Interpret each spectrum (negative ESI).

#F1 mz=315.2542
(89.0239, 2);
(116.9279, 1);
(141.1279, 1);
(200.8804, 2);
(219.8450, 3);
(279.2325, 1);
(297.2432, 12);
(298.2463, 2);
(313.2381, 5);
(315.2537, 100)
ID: [M-H]- of C18H36O4; a weak lead is 11,18-dihydroxyoctadecanoic acid, O=C(O)CCCCCCCCCC(O)CCCCCCCO or something close to it. Class: Fatty Acyls. CE 30.
Candidates for C18H36O4 [M-H]-, with the chance of each: 10% 11,18-dihydroxyoctadecanoic acid, O=C(O)CCCCCCCCCC(O)CCCCCCCO | 10% 9,18-dihydroxyoctadecanoic acid, O=C(O)CCCCCCCC(O)CCCCCCCCCO | 8% 10,18-dihydroxyoctadecanoic acid, O=C(O)CCCCCCCCC(O)CCCCCCCCO | 6% 9,10-Dihydroxystearic acid, CCCCCCCCC(O)C(O)CCCCCCCC(=O)O | 5% 12,18-dihydroxyoctadecanoate, O=C(O)CCCCCCCCCCC(O)CCCCCCO | 61% something else

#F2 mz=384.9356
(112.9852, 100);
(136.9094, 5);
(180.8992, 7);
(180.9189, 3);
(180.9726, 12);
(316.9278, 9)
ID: Probably not a sample metabolite as such: salt cluster ion, C6O6F9Na2-. CE 25.

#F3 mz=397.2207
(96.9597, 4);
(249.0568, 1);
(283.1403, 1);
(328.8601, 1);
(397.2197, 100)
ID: The ion is C17H29N6O5-. This scan alone may not settle the call. CE 10.

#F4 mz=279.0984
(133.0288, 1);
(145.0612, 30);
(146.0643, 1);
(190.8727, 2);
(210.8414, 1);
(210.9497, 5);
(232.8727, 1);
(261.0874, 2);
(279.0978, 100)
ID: Formula candidates: C13H15N2O5- 0.93. If right, neutral C13H16N2O5, [M-H]-. Small ions: 145.0612 C5H9N2O3-. CE 10.

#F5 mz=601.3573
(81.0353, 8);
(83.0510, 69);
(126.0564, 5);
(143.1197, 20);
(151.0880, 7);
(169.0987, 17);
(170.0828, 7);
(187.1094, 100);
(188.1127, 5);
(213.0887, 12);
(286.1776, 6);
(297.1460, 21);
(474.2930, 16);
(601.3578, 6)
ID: Small ions: 151.0880 C8H11N2O-, 126.0564 C6H8NO2-. CE 50.

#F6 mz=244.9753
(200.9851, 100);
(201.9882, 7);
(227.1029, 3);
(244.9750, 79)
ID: Ion formula probably C8H5O7S-. This scan alone may not settle the call. CE 10.

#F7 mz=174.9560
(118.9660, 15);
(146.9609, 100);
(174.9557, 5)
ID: Probably not a sample metabolite as such: calcium adduct ion, CaC3H3O6-. CE 20.

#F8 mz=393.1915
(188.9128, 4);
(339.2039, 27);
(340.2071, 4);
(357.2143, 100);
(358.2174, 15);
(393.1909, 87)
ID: Ion C16H30ClN4O5-, likely [M+Cl]- of C16H30N4O5; structure open. Another ion of the same compound would help confirm this. CE 25.

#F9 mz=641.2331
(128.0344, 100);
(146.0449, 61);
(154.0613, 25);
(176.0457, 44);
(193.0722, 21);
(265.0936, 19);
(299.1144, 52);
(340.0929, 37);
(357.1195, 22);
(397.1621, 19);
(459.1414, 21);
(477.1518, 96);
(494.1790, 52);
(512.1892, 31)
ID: Mass differences fit C5H7NO3 to 512.1892. Small ions: 154.0613 C6H8N3O2-. CE 30.

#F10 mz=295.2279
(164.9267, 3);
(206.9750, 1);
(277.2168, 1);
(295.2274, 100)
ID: Ion C18H31O3-, likely [M-H]- of C18H32O3; structure open. CE 10.

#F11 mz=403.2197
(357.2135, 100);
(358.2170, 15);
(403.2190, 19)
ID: Ion formula probably C17H31N4O7-. CE 10.

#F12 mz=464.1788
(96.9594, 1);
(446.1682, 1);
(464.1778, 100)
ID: Ion C20H26N5O8-, likely [M-H]- of C20H27N5O8; structure open. Class: Polypeptides. This scan alone may not settle the call. CE 10.
Candidates for C20H27N5O8 [M-H]-, with the chance of each: 9% NC(=O)CC(N)C(=O)NC(CCC(=O)O)C(=O)NCC(=O)NC(Cc1ccccc1)C(=O)O (in silico) | 3% NC(Cc1ccccc1)C(=O)NC(CCC(=O)O)C(=O)NCC(=O)NCC(=O)NCC(=O)O | 88% something else

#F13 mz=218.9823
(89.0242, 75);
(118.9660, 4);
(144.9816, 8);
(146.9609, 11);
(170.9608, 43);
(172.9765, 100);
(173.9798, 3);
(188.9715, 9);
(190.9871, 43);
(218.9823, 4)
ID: Reads as inorganic or metal-containing ion. CE 25.

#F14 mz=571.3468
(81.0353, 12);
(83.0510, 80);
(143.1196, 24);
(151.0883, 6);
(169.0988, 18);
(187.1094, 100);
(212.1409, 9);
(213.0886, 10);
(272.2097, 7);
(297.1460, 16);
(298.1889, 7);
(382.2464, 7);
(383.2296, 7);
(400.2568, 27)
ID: Ion C26H47N6O8-, likely [M-H]- of C26H48N6O8; structure open. This scan alone may not settle the call. CE 50.

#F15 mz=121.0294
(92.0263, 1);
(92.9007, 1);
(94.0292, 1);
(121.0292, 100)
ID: The ion is C7H5O2-. CE 20.

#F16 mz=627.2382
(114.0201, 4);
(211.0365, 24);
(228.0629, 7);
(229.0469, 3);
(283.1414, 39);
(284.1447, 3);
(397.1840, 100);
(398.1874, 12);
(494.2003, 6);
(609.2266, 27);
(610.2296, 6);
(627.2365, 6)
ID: Formula candidates: C32H39N2O9S- 0.53. If right, neutral C32H40N2O9S, [M-H]-. Mass differences fit H2O to 609.2266. CE 25.

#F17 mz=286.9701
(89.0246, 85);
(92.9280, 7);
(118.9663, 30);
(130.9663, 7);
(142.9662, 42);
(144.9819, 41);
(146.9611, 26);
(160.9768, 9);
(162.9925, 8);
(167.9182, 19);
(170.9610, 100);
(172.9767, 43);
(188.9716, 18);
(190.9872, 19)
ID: Reads as inorganic or metal-containing ion. CE 50.

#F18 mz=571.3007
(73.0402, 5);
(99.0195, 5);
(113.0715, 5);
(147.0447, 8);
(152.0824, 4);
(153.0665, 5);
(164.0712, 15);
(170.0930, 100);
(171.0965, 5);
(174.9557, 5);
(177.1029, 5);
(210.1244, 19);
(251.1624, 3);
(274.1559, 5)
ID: [M-H]- of C27H40N8O6; a weak lead is NC(N)=NCCCC(N)C(=O)N1CCCC1C(=O)N1CCCC1C(=O)NCC(=O)NC(Cc1ccccc1)C(=O)O or something close to it. Class: Polypeptides. CE 50.
Candidates for C27H40N8O6 [M-H]-, with the chance of each: 18% NC(N)=NCCCC(N)C(=O)N1CCCC1C(=O)N1CCCC1C(=O)NCC(=O)NC(Cc1ccccc1)C(=O)O | 3% NC(N)=NCCCC(NC(=O)C1CCCN1)C(=O)N1CCCC1C(=O)NCC(=O)NC(Cc1ccccc1)C(=O)O (in silico) | 79% something else

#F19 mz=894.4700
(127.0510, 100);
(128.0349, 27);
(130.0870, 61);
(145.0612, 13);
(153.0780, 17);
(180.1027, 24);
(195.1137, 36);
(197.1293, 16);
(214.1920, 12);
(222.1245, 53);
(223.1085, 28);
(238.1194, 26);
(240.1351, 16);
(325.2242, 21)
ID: Small ions: 130.0870 C6H12NO2-, 128.0349 C5H6NO3-, 127.0510 C5H7N2O2-. CE 50.

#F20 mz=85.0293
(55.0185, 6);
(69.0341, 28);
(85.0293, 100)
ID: The ion is C4H5O2-. This scan alone may not settle the call. CE 30.

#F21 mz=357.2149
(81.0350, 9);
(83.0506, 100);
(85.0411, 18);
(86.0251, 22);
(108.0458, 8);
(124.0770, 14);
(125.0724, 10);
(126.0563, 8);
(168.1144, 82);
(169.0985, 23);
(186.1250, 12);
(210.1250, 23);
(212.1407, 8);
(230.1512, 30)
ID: Ion C16H29N4O5-, likely [M-H]- of C16H30N4O5; structure open. This scan alone may not settle the call. CE 50.

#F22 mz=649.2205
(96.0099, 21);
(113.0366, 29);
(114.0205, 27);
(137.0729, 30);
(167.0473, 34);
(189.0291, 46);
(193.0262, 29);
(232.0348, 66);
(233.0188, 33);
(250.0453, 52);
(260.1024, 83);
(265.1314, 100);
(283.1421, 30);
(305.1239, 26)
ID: Not annotated. CE 50.

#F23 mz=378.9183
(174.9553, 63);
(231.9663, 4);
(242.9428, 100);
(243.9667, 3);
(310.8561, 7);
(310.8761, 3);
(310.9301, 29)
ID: Reads as inorganic or metal-containing ion. CE 10.

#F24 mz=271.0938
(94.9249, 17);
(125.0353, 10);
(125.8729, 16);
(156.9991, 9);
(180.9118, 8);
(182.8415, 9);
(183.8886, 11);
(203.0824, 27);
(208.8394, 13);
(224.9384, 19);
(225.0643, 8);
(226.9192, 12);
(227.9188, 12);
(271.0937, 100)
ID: Mass differences fit C6H10O4 to 125.0353. Small ions: 125.0353 C5H5N2O2-. CE 20.

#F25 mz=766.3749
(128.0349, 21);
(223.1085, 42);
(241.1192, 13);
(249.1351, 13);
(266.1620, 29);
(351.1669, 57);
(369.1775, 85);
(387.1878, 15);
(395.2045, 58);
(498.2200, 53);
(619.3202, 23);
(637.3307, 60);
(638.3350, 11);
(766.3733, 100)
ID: Ion formula probably C33H52N9O12-. CE 25.

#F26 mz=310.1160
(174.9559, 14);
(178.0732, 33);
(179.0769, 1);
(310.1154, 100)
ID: Ion formula probably C12H16N5O5-. CE 20.
Candidates for C12H17N5O5 [M-H]-, with the chance of each: 22% N2,N2-Dimethylguanosine, CN(C)c1nc2c(ncn2C2OC(CO)C(O)C2O)c(=O)[nH]1 | 78% something else

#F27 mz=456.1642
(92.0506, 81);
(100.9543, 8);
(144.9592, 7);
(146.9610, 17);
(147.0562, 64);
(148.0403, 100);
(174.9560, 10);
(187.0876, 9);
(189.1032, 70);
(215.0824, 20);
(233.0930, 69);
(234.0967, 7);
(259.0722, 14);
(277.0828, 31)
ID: Small ions: 92.0506 C6H6N-. CE 50.

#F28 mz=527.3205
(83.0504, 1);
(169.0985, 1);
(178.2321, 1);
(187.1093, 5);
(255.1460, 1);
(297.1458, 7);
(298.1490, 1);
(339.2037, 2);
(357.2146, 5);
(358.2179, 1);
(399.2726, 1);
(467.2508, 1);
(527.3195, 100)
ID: Ion formula probably C24H43N6O7-. CE 30.

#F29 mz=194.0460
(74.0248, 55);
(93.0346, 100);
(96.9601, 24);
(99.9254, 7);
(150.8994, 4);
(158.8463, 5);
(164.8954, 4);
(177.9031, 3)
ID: Likely 4-Hydroxyhippuric acid, O=C(O)CNC(=O)c1ccc(O)cc1 (C9H9NO4, [M-H]-). Class: Carboxylic acids and derivatives. CE 50.
Candidates for C9H9NO4 [M-H]-, with the chance of each: 89% 4-Hydroxyhippuric acid, O=C(O)CNC(=O)c1ccc(O)cc1 | 11% something else

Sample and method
Species named by the depositors: Homo sapiens
Study: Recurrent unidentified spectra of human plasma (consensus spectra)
